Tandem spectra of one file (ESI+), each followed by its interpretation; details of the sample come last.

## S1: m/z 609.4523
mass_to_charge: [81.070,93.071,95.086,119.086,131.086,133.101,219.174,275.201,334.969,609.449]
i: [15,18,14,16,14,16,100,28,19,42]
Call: Tentative composition C39H61O5+. tR 437 s.

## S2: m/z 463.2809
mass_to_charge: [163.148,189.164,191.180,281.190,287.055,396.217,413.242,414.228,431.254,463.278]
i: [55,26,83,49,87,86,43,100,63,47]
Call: Neutral losses: CH4O to 431.254. Ion C25H39N2O6+, likely [M+H]+ of C25H38N2O6; structure open. Confidence 0.77. tR 437 s.

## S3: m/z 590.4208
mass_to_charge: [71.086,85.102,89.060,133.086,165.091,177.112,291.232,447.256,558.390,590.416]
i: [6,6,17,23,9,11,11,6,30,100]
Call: Fragments with one fitting formula: 89.060 C4H9O2+, 85.102 C6H13+, 71.086 C5H11+. Candidate ion formulas, none certain: C31H61NO7P+ (77% of fragment height). tR 437 s.

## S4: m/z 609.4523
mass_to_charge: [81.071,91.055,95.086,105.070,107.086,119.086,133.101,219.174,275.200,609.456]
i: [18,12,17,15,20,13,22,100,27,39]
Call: Tentative composition C39H61O5+. tR 437 s.

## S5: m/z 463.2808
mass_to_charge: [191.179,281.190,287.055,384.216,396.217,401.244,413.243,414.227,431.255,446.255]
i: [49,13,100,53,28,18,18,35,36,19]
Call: Neutral losses: NH3 to 446.255, CH4O to 431.255. Ion C25H39N2O6+, likely [M+H]+ of C25H38N2O6; structure open. Confidence 0.76. tR 438 s.

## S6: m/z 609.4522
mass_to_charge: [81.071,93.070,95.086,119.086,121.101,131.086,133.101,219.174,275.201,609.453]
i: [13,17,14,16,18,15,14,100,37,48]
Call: Tentative composition C39H61O5+. tR 438 s.

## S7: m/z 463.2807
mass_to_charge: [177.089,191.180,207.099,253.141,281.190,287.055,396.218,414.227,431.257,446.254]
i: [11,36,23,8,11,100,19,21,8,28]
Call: Neutral losses: NH3 to 446.254. Tentative composition C25H39N2O6+. This scan alone may not settle the call. tR 439 s.

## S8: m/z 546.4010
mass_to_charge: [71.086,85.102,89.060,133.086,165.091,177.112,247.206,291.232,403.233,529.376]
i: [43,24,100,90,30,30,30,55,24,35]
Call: Neutral losses: NH3 to 529.376. Tentatively CCCCCCCCCc1ccc(OCCOCCOCCOCCOCCOCCOCCO)cc1 (C29H52O8, [M+NH4]+). Class: Phenol ethers. Confidence 0.55. tR 439 s.
Possible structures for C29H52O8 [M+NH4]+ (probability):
  0.55 CCCCCCCCCc1ccc(OCCOCCOCCOCCOCCOCCOCCO)cc1
  0.09 CCCCCCC(C)(C)c1ccc(OCCOCCOCCOCCOCCOCCOCCO)cc1
  0.04 CCC(C)CCC(CC)c1ccc(OCCOCCOCCOCCOCCOCCOCCO)cc1
  0.32 not listed

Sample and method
Organism: Elettaria cardamomum
Instrument: Orbitrap Fusion
Material: leaf
Setting: botanical garden, adult live plants
Project: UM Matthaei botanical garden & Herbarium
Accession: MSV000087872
